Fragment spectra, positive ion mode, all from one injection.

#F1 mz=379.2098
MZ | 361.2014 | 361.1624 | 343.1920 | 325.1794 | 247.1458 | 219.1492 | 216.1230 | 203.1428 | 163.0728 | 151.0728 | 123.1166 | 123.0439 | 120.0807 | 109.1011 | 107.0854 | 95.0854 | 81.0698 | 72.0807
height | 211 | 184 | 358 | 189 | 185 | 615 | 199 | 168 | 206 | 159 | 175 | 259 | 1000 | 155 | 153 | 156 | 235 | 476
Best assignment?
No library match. Formula: undetermined. Precursor loses 3 H2O to 325.1794. By mass alone: 123.1166 C9H15+, 123.0439 C7H7O2+, 120.0807 C8H10N+, 109.1011 C8H13+, 107.0854 C8H11+, 95.0854 C7H11+, 81.0698 C6H9+, 72.0807 C4H10N+. RT = 212 s

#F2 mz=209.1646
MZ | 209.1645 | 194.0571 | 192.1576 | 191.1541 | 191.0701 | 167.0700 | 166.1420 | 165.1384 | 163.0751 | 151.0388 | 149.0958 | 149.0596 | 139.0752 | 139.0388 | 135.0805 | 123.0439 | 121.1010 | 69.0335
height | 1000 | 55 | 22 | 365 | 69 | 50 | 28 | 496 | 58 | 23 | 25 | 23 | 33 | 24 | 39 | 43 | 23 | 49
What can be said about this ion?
Main product ions: 191.1541 C12H19N2+, 165.1384 C10H17N2+, 149.0958 C10H13O+, 135.0805 C9H11O+, 121.1010 C9H13+, 69.0335 C4H5O+. Ion formula probably C12H21N2O+. (p = 0.81). RT = 212 s

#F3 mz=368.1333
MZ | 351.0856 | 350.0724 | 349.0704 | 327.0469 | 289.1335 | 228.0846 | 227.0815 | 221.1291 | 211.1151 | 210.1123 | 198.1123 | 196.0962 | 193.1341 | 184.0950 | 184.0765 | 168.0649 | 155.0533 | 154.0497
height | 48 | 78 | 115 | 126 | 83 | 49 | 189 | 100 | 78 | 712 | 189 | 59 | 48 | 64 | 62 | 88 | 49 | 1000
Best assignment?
Ion formula probably C17H22NO8+. This scan alone may not settle the call. (p = 0.81). RT = 212 s

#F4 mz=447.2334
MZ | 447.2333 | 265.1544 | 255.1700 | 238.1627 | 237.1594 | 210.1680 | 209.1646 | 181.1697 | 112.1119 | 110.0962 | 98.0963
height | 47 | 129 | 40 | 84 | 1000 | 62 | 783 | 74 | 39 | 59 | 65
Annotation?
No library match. Formula candidates: C20H35N2O9+ (85% of fragment height). Top candidate: [M+H]+ of C20H34N2O9. Assuming C20H35N2O9+: peaks explained: 265.1544 C14H21N2O3+, 237.1594 C13H21N2O2+, 209.1646 C12H21N2O+, 181.1697 C11H21N2+, 110.0962 C7H12N+, 98.0963 C6H12N+. RT = 212 s

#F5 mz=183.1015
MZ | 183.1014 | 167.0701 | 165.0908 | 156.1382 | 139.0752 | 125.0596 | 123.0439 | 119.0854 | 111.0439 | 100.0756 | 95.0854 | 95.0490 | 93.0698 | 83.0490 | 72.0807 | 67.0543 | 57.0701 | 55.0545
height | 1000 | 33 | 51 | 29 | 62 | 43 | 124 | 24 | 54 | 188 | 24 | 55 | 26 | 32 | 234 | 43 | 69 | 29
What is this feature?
Peaks explained: 139.0752 C8H11O2+, 123.0439 C7H7O2+, 95.0490 C6H7O+, 57.0701 C4H9+. Composition C10H15O3+; not identified further. (p = 0.98). RT = 212 s

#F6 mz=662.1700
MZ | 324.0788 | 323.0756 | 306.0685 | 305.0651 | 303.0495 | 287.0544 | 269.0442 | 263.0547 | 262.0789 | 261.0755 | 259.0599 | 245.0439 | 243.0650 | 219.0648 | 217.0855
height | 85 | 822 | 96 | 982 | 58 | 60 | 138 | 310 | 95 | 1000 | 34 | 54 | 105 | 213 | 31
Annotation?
Likely formula C15H14O8 ([2M+NH4]+, ion C30H32NO16+). This ion alone may not settle the call. (p = 0.78). RT = 213 s

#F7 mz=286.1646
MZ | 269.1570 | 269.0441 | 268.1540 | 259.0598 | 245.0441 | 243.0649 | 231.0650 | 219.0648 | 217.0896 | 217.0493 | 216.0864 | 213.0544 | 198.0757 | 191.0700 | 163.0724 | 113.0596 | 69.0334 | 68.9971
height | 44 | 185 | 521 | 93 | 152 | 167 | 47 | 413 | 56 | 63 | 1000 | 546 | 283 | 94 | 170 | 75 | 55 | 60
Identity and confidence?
Likely formula C14H23NO5 ([M+H]+, ion C14H24NO5+). This scan alone may not settle the call. (p = 0.91). RT = 213 s

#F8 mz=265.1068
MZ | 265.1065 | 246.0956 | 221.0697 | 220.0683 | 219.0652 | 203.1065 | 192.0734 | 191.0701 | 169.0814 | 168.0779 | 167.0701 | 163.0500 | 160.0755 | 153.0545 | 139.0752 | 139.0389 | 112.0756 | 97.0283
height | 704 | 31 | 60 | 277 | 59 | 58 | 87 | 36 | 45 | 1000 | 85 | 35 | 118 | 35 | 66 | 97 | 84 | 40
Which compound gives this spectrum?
Main product ions: 167.0701 C9H11O3+, 139.0389 C7H7O3+. Likely formula C14H16O5 ([M+H]+, ion C14H17O5+). (p = 0.89). RT = 213 s.
Structure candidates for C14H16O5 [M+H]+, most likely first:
- COc1cc(C(C)C2OC(=O)C=C2C)oc(=O)c1C: 0.49
- not listed: 0.51

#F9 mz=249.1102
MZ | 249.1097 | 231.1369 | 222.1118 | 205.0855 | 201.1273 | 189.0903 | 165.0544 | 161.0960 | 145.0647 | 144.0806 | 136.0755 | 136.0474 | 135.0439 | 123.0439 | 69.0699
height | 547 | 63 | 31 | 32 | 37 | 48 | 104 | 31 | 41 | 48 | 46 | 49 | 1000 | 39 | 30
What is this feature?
Ion formula probably C12H18NaO4+. This ion alone may not settle the call. (p = 0.80). RT = 214 s

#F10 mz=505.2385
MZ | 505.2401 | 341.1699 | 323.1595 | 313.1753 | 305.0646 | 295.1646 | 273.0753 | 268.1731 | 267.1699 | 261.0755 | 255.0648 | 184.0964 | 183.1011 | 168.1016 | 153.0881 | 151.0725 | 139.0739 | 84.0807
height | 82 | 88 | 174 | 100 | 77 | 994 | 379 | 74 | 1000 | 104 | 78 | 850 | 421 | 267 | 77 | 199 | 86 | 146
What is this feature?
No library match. Formula: undetermined. By mass alone: 84.0807 C5H10N+. RT = 215 s

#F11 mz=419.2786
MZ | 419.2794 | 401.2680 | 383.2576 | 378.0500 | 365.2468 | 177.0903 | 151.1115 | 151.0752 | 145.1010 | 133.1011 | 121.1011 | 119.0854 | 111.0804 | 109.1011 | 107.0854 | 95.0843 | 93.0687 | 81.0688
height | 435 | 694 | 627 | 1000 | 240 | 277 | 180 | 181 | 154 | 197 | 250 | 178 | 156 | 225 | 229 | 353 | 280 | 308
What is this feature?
Fragment formulas: 401.2680 C25H37O4+, 383.2576 C25H35O3+, 365.2468 C25H33O2+, 177.0903 C11H13O2+, 121.1011 C9H13+, 81.0688 C6H9+. Composition C25H39O5+; not identified further. (p = 0.99). RT = 216 s

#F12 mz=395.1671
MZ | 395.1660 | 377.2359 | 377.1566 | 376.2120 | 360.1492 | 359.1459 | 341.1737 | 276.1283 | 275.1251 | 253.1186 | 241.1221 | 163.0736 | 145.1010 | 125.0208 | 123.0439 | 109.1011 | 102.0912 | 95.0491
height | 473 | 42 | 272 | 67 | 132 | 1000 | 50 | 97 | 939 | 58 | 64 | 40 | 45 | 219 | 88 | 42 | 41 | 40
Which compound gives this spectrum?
Fragments: 377.1566 C18H26NaO7+, 275.1251 C14H20NaO4+. Likely formula C18H28O8 ([M+Na]+, ion C18H28NaO8+). (p = 0.80). RT = 216 s

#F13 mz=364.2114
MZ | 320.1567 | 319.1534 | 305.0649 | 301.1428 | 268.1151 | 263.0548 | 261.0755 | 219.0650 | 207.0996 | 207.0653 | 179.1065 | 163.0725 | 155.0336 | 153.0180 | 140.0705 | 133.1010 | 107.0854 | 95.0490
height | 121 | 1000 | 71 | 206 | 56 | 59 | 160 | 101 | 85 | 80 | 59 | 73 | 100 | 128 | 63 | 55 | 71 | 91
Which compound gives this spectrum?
Fragment formulas: 319.1534 C18H23O5+, 301.1428 C18H21O4+, 153.0180 C7H5O4+. Likely formula C20H26O5 ([M+NH4]+, ion C20H30NO5+). (p = 0.78). RT = 216 s

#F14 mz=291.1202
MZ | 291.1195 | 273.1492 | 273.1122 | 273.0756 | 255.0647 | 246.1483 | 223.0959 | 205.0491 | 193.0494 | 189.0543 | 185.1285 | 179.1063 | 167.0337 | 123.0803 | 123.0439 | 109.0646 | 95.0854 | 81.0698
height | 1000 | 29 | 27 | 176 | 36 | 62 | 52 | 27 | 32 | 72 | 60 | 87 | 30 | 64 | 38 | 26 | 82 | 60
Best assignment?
Ion formula probably C14H20NaO5+. This scan alone may not settle the call. (p = 0.78). RT = 217 s

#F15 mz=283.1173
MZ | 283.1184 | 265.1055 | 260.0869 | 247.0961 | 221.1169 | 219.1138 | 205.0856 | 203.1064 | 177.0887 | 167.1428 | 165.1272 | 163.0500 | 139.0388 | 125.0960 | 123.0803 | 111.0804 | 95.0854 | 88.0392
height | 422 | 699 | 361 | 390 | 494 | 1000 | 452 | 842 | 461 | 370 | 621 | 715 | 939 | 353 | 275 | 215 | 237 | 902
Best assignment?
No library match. Formula: undetermined. Precursor loses 2 H2O to 247.0961. By mass alone: 165.1272 C11H17O+, 139.0388 C7H7O3+, 125.0960 C8H13O+, 123.0803 C8H11O+, 111.0804 C7H11O+, 95.0854 C7H11+, 88.0392 C3H6NO2+. RT = 218 s

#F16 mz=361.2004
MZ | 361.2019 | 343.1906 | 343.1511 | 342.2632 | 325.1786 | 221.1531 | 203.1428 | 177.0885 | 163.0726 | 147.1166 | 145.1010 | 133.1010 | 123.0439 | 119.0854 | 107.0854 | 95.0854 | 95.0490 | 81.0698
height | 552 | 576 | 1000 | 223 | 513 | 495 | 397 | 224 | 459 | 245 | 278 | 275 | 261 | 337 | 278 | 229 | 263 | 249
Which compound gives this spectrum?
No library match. Formula: undetermined. Precursor loses H2O to 343.1906, 2 H2O to 325.1786. By mass alone: 147.1166 C11H15+, 145.1010 C11H13+, 133.1010 C10H13+, 123.0439 C7H7O2+, 119.0854 C9H11+, 107.0854 C8H11+, 95.0490 C6H7O+, 81.0698 C6H9+. RT = 218 s

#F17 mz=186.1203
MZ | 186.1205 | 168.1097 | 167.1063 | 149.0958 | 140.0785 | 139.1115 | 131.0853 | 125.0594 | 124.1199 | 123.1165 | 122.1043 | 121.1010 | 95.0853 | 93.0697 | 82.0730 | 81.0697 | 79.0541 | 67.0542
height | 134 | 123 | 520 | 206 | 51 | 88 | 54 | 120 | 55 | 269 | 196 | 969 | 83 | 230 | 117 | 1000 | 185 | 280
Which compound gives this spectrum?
Likely formula C10H16O3 ([M+H]+, ion C10H17O3+). What was isolated is the M+1 isotope of that ion. (p = 0.88). RT = 218 s

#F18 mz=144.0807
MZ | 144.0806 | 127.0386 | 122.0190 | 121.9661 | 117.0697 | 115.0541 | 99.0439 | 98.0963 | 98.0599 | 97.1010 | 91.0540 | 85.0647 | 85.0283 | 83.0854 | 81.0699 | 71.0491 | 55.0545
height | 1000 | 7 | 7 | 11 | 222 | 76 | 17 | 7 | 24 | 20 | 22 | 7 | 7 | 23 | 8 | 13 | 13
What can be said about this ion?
Composition C10H10N+; not identified further. This scan alone may not settle the call. (p = 0.98). RT = 218 s

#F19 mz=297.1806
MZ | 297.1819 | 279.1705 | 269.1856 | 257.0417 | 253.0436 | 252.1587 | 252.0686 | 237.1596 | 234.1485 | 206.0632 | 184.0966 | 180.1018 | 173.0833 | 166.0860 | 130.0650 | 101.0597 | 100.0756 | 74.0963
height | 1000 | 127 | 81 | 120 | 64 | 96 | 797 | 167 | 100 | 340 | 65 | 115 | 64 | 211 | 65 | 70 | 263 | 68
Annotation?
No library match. Formula: undetermined. Precursor loses H2O to 279.1705, CO to 269.1856, CH3NO to 252.1587, C2H4O2 to 237.1596. By mass alone: 101.0597 C5H9O2+, 100.0756 C5H10NO+, 74.0963 C4H12N+. RT = 219 s

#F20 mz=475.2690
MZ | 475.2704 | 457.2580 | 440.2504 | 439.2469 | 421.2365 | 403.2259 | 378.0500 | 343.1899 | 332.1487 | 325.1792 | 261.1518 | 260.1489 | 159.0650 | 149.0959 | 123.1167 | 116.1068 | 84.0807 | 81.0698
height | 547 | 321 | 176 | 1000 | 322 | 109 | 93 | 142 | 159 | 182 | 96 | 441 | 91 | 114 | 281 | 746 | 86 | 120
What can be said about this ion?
Main product ions: 457.2580 C27H37O6+, 439.2469 C27H35O5+, 421.2365 C27H33O4+, 123.1167 C9H15+. Ion formula probably C27H39O7+. (p = 0.89). RT = 219 s

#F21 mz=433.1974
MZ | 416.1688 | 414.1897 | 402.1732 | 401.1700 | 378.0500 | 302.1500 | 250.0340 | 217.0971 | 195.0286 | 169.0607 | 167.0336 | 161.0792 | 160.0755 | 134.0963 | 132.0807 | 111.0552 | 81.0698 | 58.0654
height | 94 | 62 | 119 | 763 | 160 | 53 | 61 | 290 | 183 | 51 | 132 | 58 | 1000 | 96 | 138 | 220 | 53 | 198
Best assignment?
Ion formula probably C22H29N2O7+. This scan alone may not settle the call. (p = 0.82). RT = 219 s

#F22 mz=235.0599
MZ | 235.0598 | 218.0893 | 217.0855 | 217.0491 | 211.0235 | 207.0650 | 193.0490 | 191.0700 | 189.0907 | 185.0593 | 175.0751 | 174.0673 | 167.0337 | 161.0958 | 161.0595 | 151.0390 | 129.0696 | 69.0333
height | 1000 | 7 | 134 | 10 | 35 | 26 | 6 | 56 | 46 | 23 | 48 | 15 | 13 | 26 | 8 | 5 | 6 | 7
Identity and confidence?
Composition C12H11O5+; not identified further. May be an in-source fragment. RT = 220 s

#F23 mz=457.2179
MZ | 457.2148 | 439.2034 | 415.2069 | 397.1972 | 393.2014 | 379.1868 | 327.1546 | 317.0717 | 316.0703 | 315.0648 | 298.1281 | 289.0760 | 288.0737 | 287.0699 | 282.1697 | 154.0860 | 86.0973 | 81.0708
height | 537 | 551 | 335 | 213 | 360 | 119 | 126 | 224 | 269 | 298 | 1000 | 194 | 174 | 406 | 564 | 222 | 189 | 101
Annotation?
Likely formula C21H32N2O9 ([M+H]+, ion C21H33N2O9+). Class: Carboxylic acids and derivatives. This scan alone may not settle the call. (p = 0.88). RT = 220 s

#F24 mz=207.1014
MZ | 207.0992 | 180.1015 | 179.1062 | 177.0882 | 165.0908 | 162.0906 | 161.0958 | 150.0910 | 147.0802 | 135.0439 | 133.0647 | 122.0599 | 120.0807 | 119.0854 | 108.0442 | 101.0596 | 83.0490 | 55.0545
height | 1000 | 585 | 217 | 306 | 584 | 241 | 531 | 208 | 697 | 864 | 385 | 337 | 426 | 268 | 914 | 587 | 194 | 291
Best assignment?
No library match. Formula: undetermined. Precursor loses CO to 179.1062, C2H2O to 165.0908, CH2O2 to 161.0958, C2H4O2 to 147.0802. By mass alone: 150.0910 C9H12NO+, 119.0854 C9H11+, 101.0596 C5H9O2+, 83.0490 C5H7O+, 55.0545 C4H7+. RT = 221 s

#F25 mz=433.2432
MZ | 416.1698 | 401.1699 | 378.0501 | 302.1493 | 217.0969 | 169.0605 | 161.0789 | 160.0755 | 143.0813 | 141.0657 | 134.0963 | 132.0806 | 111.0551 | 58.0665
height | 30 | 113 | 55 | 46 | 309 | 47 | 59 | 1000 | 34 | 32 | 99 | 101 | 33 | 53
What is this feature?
Fragments: 217.0969 C12H13N2O2+, 160.0755 C10H10NO+, 132.0806 C9H10N+. Ion formula probably C22H33N4O5+. (p = 0.67). RT = 221 s.
Structure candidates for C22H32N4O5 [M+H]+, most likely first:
- CC(C)CC1NC(=O)C(C)N(C)C(=O)CNC(=O)C(C(O)c2ccccc2)N(C)C1=O: 0.22
- not listed: 0.78

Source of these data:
Acquired on: Q Exactive
Preparation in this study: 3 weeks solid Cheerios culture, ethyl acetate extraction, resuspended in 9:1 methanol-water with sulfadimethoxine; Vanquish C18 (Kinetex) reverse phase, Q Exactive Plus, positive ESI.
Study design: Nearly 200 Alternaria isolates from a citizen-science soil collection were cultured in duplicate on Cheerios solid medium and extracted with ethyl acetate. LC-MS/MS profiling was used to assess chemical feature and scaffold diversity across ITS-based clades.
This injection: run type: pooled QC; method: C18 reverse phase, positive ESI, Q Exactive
Data set: Chemical and Genetic Fungal Diversity
